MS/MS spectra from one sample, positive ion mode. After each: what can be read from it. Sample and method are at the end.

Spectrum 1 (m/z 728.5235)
above 20% of base peak	81.070 [C6H9+], 95.085 [C7H11+], 599.503 [C39H67O4+ loss of CH8NO4P]
5-20%	93.070 [C7H9+], 107.085 [C8H11+], 109.101 [C8H13+], 121.101 [C9H13+], 263.237 [C18H31O+]
below 5%	79.054, 83.086 [C6H11+], 123.117, 135.117 [C10H15+], 161.133, 337.275 [C21H37O3+]
ID: [M+NH4]+ of C40H71O8P; probably CCCCCC=CCC=CCCCCCCCC(=O)OCC(COP(=O)(O)OC)OC(=O)CCCCCCCC=CCC=CCCCCC or a near isomer. (p = 0.74). Eluted at 6.4 min.
Ranked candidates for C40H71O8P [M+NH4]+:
  CCCCCC=CCC=CCCCCCCCC(=O)OCC(COP(=O)(O)OC)OC(=O)CCCCCCCC=CCC=CCCCCC 0.74
  CCC=CCC=CCC=CCCCCCCCCCC(=O)OC(COC(=O)CCCCCCCC=CCCCCCC)COP(=O)(O)OC 0.03
  other 0.23

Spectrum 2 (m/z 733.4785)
above 20% of base peak	81.070 [C6H9+], 95.086 [C7H11+], 134.982 [CH5NaO4P+], 621.486, 733.475 [C40H71NaO8P+ (precursor)]
5-20%	109.102 [C8H13+], 599.503
below 5%	79.055, 123.117, 592.124
ID: Tentative composition C40H71NaO8P+. Class: Glycerophospholipids. (p = 0.76). Eluted at 6.5 min.

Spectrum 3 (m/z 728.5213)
above 20% of base peak	81.070 [C6H9+], 95.086 [C7H11+], 599.504 [C39H67O4+ loss of CH8NO4P]
5-20%	93.070 [C7H9+], 107.086 [C8H11+], 109.101 [C8H13+], 121.101 [C9H13+], 123.117 [C9H15+], 133.101 [C10H13+], 262.253 [C18H32N+], 263.237 [C18H31O+]
below 5%	79.054 [C6H7+], 169.027 [C4H10O5P+], 337.273
ID: [M+NH4]+ of C40H71O8P; probably CCCCCC=CCC=CCCCCCCCC(=O)OCC(COP(=O)(O)OC)OC(=O)CCCCCCCC=CCC=CCCCCC or a near isomer. (p = 0.74). Eluted at 6.5 min.
Ranked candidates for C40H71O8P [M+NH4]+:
  CCCCCC=CCC=CCCCCCCCC(=O)OCC(COP(=O)(O)OC)OC(=O)CCCCCCCC=CCC=CCCCCC 0.74
  CCC=CCC=CCC=CCCCCCCCCCC(=O)OC(COC(=O)CCCCCCCC=CCCCCCC)COP(=O)(O)OC 0.03
  other 0.23

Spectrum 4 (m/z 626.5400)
above 20% of base peak	81.070 [C6H9+], 95.086 [C7H11+], 111.080 [C7H11O+], 121.101 [C9H13+], 135.117 [C10H15+], 149.133 [C11H17+], 195.137 [C12H19O2+], 227.164 [C13H23O3+], 265.253 [C18H33O+], 277.216 [C18H29O2+], 309.242 [C19H33O3+], 626.541 [C37H72NO6+ (precursor)]
5-20%	113.096 [C7H13O+], 161.132 [C12H17+]
ID: Tentative composition C37H72NO6+. (p = 0.70). Eluted at 6.5 min.

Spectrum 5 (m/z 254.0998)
above 20% of base peak	87.044 [C4H7O2+ loss of C6H10NNaO3], 172.097 [C8H14NO3+ loss of C2H3NaO2]
5-20%	194.079 [C8H13NNaO3+ loss of C2H4O2], 254.099 [C10H17NNaO5+ (precursor)]
below 5%	86.060, 186.113
ID: Tentatively 2-[acetyl(2-acetyloxyethyl)amino]ethyl acetate, CC(=O)OCCN(CCOC(C)=O)C(C)=O (C10H17NO5, [M+Na]+). (p = 0.65). Eluted at 6.5 min.
Ranked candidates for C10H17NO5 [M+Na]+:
  2-[acetyl(2-acetyloxyethyl)amino]ethyl acetate, CC(=O)OCCN(CCOC(C)=O)C(C)=O 0.65
  other 0.35

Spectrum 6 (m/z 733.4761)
above 20% of base peak	134.982 [CH5NaO4P+], 621.487, 733.468
5-20%	81.070 [C6H9+], 95.085 [C7H11+], 341.206, 597.448, 599.504
below 5%	107.086, 109.102, 123.057, 175.148, 420.829, 721.328
ID: Tentative composition C40H71NaO8P+. (p = 0.76). Eluted at 6.5 min.

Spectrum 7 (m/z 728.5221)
above 20% of base peak	81.070 [C6H9+], 95.086 [C7H11+], 599.504 [C39H67O4+ loss of CH8NO4P]
5-20%	83.086 [C6H11+], 93.070 [C7H9+], 109.101 [C8H13+], 169.026 [C4H10O5P+]
below 5%	79.055, 91.054, 107.086, 121.102, 123.117, 262.253, 447.349
ID: [M+NH4]+ of C40H71O8P; probably CCCCCC=CCC=CCCCCCCCC(=O)OCC(COP(=O)(O)OC)OC(=O)CCCCCCCC=CCC=CCCCCC or a near isomer. Class: Glycerophospholipids. (p = 0.74). Eluted at 6.6 min.
Ranked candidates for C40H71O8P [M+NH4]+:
  CCCCCC=CCC=CCCCCCCCC(=O)OCC(COP(=O)(O)OC)OC(=O)CCCCCCCC=CCC=CCCCCC 0.74
  CCC=CCC=CCC=CCCCCCCCCCC(=O)OC(COC(=O)CCCCCCCC=CCCCCCC)COP(=O)(O)OC 0.03
  other 0.23

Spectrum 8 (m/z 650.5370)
above 20% of base peak	81.070 [C6H9+], 93.070 [C7H9+], 95.086 [C7H11+], 107.086 [C8H11+], 109.101 [C8H13+], 135.117 [C10H15+], 279.232 [C18H31O2+], 337.274 [C21H37O3+], 353.269 [C21H37O4+], 615.500 [C39H67O5+ loss of H2O + NH3]
5-20%	121.101 [C9H13+], 123.117 [C9H15+], 147.117 [C11H15+], 261.222 [C18H29O+]
ID: Ion C39H72NO6+, likely [M+NH4]+ of C39H68O6; structure open. This scan alone may not settle the call. (p = 0.87). Eluted at 6.6 min.

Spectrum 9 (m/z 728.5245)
above 20% of base peak	81.070 [C6H9+], 599.504 [C39H67O4+ loss of CH8NO4P]
5-20%	79.055 [C6H7+], 93.070 [C7H9+], 95.086 [C7H11+], 109.101 [C8H13+], 119.085 [C9H11+], 121.101 [C9H13+], 169.026 [C4H10O5P+], 263.237 [C18H31O+]
below 5%	83.086, 107.086 [C8H11+], 133.101 [C10H13+], 262.254
ID: [M+NH4]+ of C40H71O8P; probably CCCCCC=CCC=CCCCCCCCC(=O)OCC(COP(=O)(O)OC)OC(=O)CCCCCCCC=CCC=CCCCCC or a near isomer. (p = 0.74). Eluted at 6.6 min.
Ranked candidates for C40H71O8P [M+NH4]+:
  CCCCCC=CCC=CCCCCCCCC(=O)OCC(COP(=O)(O)OC)OC(=O)CCCCCCCC=CCC=CCCCCC 0.74
  CCC=CCC=CCC=CCCCCCCCCCC(=O)OC(COC(=O)CCCCCCCC=CCCCCCC)COP(=O)(O)OC 0.03
  other 0.23

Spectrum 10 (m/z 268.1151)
above 20% of base peak	87.044 [C4H7O2+ loss of C7H12NNaO3], 101.060 [C5H9O2+ loss of C6H10NNaO3], 172.097 [C8H14NO3+ loss of C3H5NaO2], 186.113 [C9H16NO3+ loss of C2H3NaO2], 268.115 [C11H19NNaO5+ (precursor)]
5-20%	90.977
below 5%	158.964, 208.094, 229.876
ID: Tentative composition C11H19NNaO5+. This ion alone may not settle the call. (p = 0.75). Eluted at 6.6 min.

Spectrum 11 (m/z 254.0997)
above 20% of base peak	87.044 [C4H7O2+ loss of C6H10NNaO3], 172.097 [C8H14NO3+ loss of C2H3NaO2]
5-20%	254.100 [C10H17NNaO5+ (precursor)]
below 5%	86.060, 186.113, 194.079 [C8H13NNaO3+ loss of C2H4O2]
ID: Tentatively 2-[acetyl(2-acetyloxyethyl)amino]ethyl acetate, CC(=O)OCCN(CCOC(C)=O)C(C)=O (C10H17NO5, [M+Na]+). (p = 0.65). Eluted at 6.6 min.
Ranked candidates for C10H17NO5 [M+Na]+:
  2-[acetyl(2-acetyloxyethyl)amino]ethyl acetate, CC(=O)OCCN(CCOC(C)=O)C(C)=O 0.65
  other 0.35

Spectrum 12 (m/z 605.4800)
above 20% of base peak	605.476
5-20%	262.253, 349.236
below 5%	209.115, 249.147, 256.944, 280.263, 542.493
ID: Tentative composition C37H65O6+. This scan alone may not settle the call. Eluted at 6.6 min.

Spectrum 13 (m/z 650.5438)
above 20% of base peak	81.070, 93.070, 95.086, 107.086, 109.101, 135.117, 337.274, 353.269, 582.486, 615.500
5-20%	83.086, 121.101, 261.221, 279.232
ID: Small ions: 135.117 C10H15+, 121.101 C9H13+, 109.101 C8H13+, 107.086 C8H11+, 95.086 C7H11+, 93.070 C7H9+, 83.086 C6H11+, 81.070 C6H9+. No formula scored well. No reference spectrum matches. Eluted at 6.6 min.

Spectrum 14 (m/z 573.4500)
above 20% of base peak	573.448 [C34H62NaO5+ (precursor)]
5-20%	81.070 [C6H9+], 95.085 [C7H11+], 317.209 [C18H30NaO3+], 532.411
below 5%	79.055 [C6H7+], 109.101 [C8H13+], 123.117 [C9H15+], 173.132 [C13H17+], 175.149 [C13H19+], 192.915, 492.778, 506.714, 547.162
ID: Tentative composition C34H62NaO5+. Eluted at 6.6 min.

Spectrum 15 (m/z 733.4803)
above 20% of base peak	134.982 [CH5NaO4P+], 621.487, 733.483 [C40H71NaO8P+ (precursor)]
5-20%	81.070 [C6H9+], 95.085 [C7H11+], 109.101 [C8H13+], 599.504
below 5%	93.070, 135.116, 247.238, 303.923, 401.827, 462.218, 653.993
ID: Tentative composition C40H71NaO8P+. (p = 0.76). Eluted at 6.7 min.

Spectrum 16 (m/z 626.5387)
above 20% of base peak	81.070 [C6H9+], 93.070 [C7H9+], 111.081 [C7H11O+], 133.101 [C10H13+], 135.117 [C10H15+], 149.133 [C11H17+], 159.117 [C12H15+], 177.128 [C12H17O+], 195.138 [C12H19O2+], 227.164 [C13H23O3+], 277.215 [C18H29O2+], 626.534 [C37H72NO6+ (precursor)]
5-20%	83.086 [C6H11+], 173.118 [C9H17O3+]
ID: Ion C37H72NO6+, likely [M+NH4]+ of C37H68O6; structure open. (p = 0.78). Eluted at 6.7 min.

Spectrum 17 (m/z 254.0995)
above 20% of base peak	87.044 [C4H7O2+ loss of C6H10NNaO3], 172.097 [C8H14NO3+ loss of C2H3NaO2]
5-20%	194.079 [C8H13NNaO3+ loss of C2H4O2], 254.100 [C10H17NNaO5+ (precursor)]
below 5%	86.060, 101.060, 186.113
ID: Tentatively 2-[acetyl(2-acetyloxyethyl)amino]ethyl acetate, CC(=O)OCCN(CCOC(C)=O)C(C)=O (C10H17NO5, [M+Na]+). (p = 0.65). Eluted at 6.7 min.
Ranked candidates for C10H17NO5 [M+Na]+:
  2-[acetyl(2-acetyloxyethyl)amino]ethyl acetate, CC(=O)OCCN(CCOC(C)=O)C(C)=O 0.65
  other 0.35

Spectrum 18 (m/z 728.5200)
above 20% of base peak	81.070 [C6H9+], 95.086 [C7H11+], 599.503 [C39H67O4+ loss of CH8NO4P]
5-20%	91.054 [C7H7+], 93.070 [C7H9+], 109.101 [C8H13+], 123.117 [C9H15+], 169.026 [C4H10O5P+]
below 5%	79.054, 83.086 [C6H11+], 97.101 [C7H13+], 121.102, 133.101, 263.237 [C18H31O+]
ID: [M+NH4]+ of C40H71O8P; probably CCCCCC=CCC=CCCCCCCCC(=O)OCC(COP(=O)(O)OC)OC(=O)CCCCCCCC=CCC=CCCCCC or a near isomer. Class: Glycerophospholipids. (p = 0.73). Eluted at 6.7 min.
Ranked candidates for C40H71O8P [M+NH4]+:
  CCCCCC=CCC=CCCCCCCCC(=O)OCC(COP(=O)(O)OC)OC(=O)CCCCCCCC=CCC=CCCCCC 0.73
  CCC=CCC=CCC=CCCCCCCCCCC(=O)OC(COC(=O)CCCCCCCC=CCCCCCC)COP(=O)(O)OC 0.03
  other 0.24

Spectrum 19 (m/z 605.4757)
above 20% of base peak	209.115 [C10H18NaO3+], 249.146 [C13H22NaO3+], 349.235 [C19H34NaO4+], 605.475 [C35H66NaO6+ (precursor)]
ID: Tentative composition C35H66NaO6+. (p = 0.62). Eluted at 6.7 min.

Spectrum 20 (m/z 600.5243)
above 20% of base peak	81.070 [C6H9+], 109.101 [C8H13+], 121.101 [C9H13+], 149.132 [C11H17+], 155.106 [C9H15O2+], 173.118 [C9H17O3+], 187.133 [C10H19O3+], 195.139 [C12H19O2+], 227.165 [C13H23O3+], 277.215 [C18H29O2+], 295.227 [C18H31O3+]
5-20%	93.070 [C7H9+], 95.085 [C7H11+], 447.348
ID: Tentative composition C35H70NO6+. (p = 0.59). Eluted at 6.7 min.

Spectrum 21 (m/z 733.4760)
above 20% of base peak	134.982 [CH5NaO4P+], 621.485, 733.474 [C40H71NaO8P+ (precursor)]
5-20%	81.070 [C6H9+], 93.070 [C7H9+], 95.086 [C7H11+], 599.502
below 5%	76.022, 109.101 [C8H13+], 129.148, 532.396, 561.512
ID: [M+Na]+ of C40H71O8P; a weak lead is CCCCCC=CCC=CCCCCCCCC(=O)OCC(COP(=O)(O)OC)OC(=O)CCCCCCCC=CCC=CCCCCC or something close to it. (p = 0.62). Eluted at 6.7 min.
Ranked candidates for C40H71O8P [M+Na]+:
  CCCCCC=CCC=CCCCCCCCC(=O)OCC(COP(=O)(O)OC)OC(=O)CCCCCCCC=CCC=CCCCCC 0.62
  CCC=CCC=CCC=CCCCCCCCCCC(=O)OC(COC(=O)CCCCCCCC=CCCCCCC)COP(=O)(O)OC 0.04
  other 0.34

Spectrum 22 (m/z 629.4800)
above 20% of base peak	317.209 [C18H30NaO3+], 629.476 [C37H66NaO6+ (precursor)]
5-20%	373.236 [C21H34NaO4+]
below 5%	95.086, 104.016, 313.274 [C19H37O3+]
ID: Tentative composition C37H66NaO6+. Eluted at 6.8 min.

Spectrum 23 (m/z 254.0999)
above 20% of base peak	87.044 [C4H7O2+ loss of C6H10NNaO3], 172.097 [C8H14NO3+ loss of C2H3NaO2]
5-20%	194.079 [C8H13NNaO3+ loss of C2H4O2], 254.099 [C10H17NNaO5+ (precursor)]
below 5%	86.060, 101.060, 186.112
ID: Tentatively 2-[acetyl(2-acetyloxyethyl)amino]ethyl acetate, CC(=O)OCCN(CCOC(C)=O)C(C)=O (C10H17NO5, [M+Na]+). Class: Carboxylic acids and derivatives. (p = 0.65). Eluted at 6.8 min.
Ranked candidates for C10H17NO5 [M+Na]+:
  2-[acetyl(2-acetyloxyethyl)amino]ethyl acetate, CC(=O)OCCN(CCOC(C)=O)C(C)=O 0.65
  other 0.35

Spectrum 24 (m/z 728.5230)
above 20% of base peak	81.070 [C6H9+], 95.086 [C7H11+], 599.504 [C39H67O4+ loss of CH8NO4P]
5-20%	79.054 [C6H7+], 93.070 [C7H9+], 109.101 [C8H13+], 121.101 [C9H13+], 123.117 [C9H15+]
below 5%	91.054, 105.070, 107.086 [C8H11+], 135.117, 169.026 [C4H10O5P+], 263.236
ID: [M+NH4]+ of C40H71O8P; probably CCCCCC=CCC=CCCCCCCCC(=O)OCC(COP(=O)(O)OC)OC(=O)CCCCCCCC=CCC=CCCCCC or a near isomer. (p = 0.74). Eluted at 6.8 min.
Ranked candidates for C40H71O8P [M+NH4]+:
  CCCCCC=CCC=CCCCCCCCC(=O)OCC(COP(=O)(O)OC)OC(=O)CCCCCCCC=CCC=CCCCCC 0.74
  CCC=CCC=CCC=CCCCCCCCCCC(=O)OC(COC(=O)CCCCCCCC=CCCCCCC)COP(=O)(O)OC 0.03
  other 0.23

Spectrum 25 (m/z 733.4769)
above 20% of base peak	134.982 [CH5NaO4P+], 621.486, 733.477 [C40H71NaO8P+ (precursor)]
5-20%	81.070 [C6H9+], 95.085 [C7H11+], 599.501
below 5%	77.100, 79.055, 109.101, 123.117, 453.235
ID: Tentative composition C40H71NaO8P+. (p = 0.76). Eluted at 6.8 min.

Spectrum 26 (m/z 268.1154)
above 20% of base peak	87.044 [C4H7O2+ loss of C7H12NNaO3], 101.060 [C5H9O2+ loss of C6H10NNaO3], 172.097 [C8H14NO3+ loss of C3H5NaO2], 186.112 [C9H16NO3+ loss of C2H3NaO2], 268.116 [C11H19NNaO5+ (precursor)]
5-20%	90.977
below 5%	86.060, 208.095
ID: Ion C11H19NNaO5+, likely [M+Na]+ of C11H19NO5; structure open. This ion alone may not settle the call. (p = 0.85). Eluted at 6.9 min.

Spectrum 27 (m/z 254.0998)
above 20% of base peak	87.044 [C4H7O2+ loss of C6H10NNaO3], 172.097 [C8H14NO3+ loss of C2H3NaO2]
5-20%	194.079 [C8H13NNaO3+ loss of C2H4O2], 254.100 [C10H17NNaO5+ (precursor)]
below 5%	86.060, 186.113
ID: Tentatively 2-[acetyl(2-acetyloxyethyl)amino]ethyl acetate, CC(=O)OCCN(CCOC(C)=O)C(C)=O (C10H17NO5, [M+Na]+). Class: Carboxylic acids and derivatives. (p = 0.65). Eluted at 6.9 min.
Ranked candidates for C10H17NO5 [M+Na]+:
  2-[acetyl(2-acetyloxyethyl)amino]ethyl acetate, CC(=O)OCCN(CCOC(C)=O)C(C)=O 0.65
  other 0.35

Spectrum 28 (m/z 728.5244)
above 20% of base peak	81.070 [C6H9+], 95.085 [C7H11+], 599.503 [C39H67O4+ loss of CH8NO4P]
5-20%	93.070 [C7H9+], 107.086 [C8H11+], 109.101 [C8H13+]
below 5%	79.054, 119.086, 121.101 [C9H13+], 123.117 [C9H15+], 133.101, 135.117, 149.133, 263.237 [C18H31O+]
ID: [M+NH4]+ of C40H71O8P; probably CCCCCC=CCC=CCCCCCCCC(=O)OCC(COP(=O)(O)OC)OC(=O)CCCCCCCC=CCC=CCCCCC or a near isomer. Class: Glycerophospholipids. (p = 0.74). Eluted at 6.9 min.
Ranked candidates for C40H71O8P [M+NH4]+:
  CCCCCC=CCC=CCCCCCCCC(=O)OCC(COP(=O)(O)OC)OC(=O)CCCCCCCC=CCC=CCCCCC 0.74
  CCC=CCC=CCC=CCCCCCCCCCC(=O)OC(COC(=O)CCCCCCCC=CCCCCCC)COP(=O)(O)OC 0.03
  other 0.23

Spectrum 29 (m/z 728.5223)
above 20% of base peak	81.070 [C6H9+], 95.086 [C7H11+], 599.504 [C39H67O4+ loss of CH8NO4P]
5-20%	93.070 [C7H9+], 107.085 [C8H11+], 109.101 [C8H13+], 123.117 [C9H15+]
below 5%	79.055 [C6H7+], 91.054, 119.086, 121.101, 133.101 [C10H13+], 169.026, 263.237
ID: [M+NH4]+ of C40H71O8P; probably CCCCCC=CCC=CCCCCCCCC(=O)OCC(COP(=O)(O)OC)OC(=O)CCCCCCCC=CCC=CCCCCC or a near isomer. (p = 0.74). Eluted at 6.9 min.
Ranked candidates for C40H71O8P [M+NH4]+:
  CCCCCC=CCC=CCCCCCCCC(=O)OCC(COP(=O)(O)OC)OC(=O)CCCCCCCC=CCC=CCCCCC 0.74
  CCC=CCC=CCC=CCCCCCCCCCC(=O)OC(COC(=O)CCCCCCCC=CCCCCCC)COP(=O)(O)OC 0.03
  other 0.23

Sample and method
Sample origin: Zea mays, Bacillus subtilis
Acquired on: Q-Exactive
Preparation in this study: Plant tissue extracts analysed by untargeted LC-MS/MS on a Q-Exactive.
Material: seed
Time: time point T1
Study: Corn Time Laps II
MassIVE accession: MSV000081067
